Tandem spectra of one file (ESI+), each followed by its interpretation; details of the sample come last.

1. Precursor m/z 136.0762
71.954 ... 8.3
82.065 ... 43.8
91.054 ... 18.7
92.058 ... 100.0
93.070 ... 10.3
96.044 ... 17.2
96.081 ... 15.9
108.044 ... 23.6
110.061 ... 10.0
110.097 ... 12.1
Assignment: Tentative composition C8H10NO+. RT 109 s.
Peak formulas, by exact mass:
- 110.061 C6H8NO+
- 108.044 C6H6NO+
- 96.044 C5H6NO+
- 93.070 C7H9+
- 91.054 C7H7+
- 82.065 C5H8N+

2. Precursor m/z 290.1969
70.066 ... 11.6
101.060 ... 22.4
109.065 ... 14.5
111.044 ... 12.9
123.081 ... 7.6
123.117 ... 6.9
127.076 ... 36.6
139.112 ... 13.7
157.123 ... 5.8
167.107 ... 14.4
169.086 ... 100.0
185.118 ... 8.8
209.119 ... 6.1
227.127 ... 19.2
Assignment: Tentative composition C14H28NO5+. RT 109 s.

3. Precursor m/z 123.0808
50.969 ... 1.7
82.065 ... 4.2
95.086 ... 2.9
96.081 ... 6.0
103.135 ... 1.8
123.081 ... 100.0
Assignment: Tentative composition C8H11O+. This scan alone may not settle the call. RT 109 s.

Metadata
Source: Homo sapiens
Acquired on: Q Exactive
Material: tooth crown (enamel and dentin)
Method: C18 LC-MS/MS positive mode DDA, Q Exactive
Treatment: hydrogen peroxide bleaching
Project: phase 3 300 human teeth samples
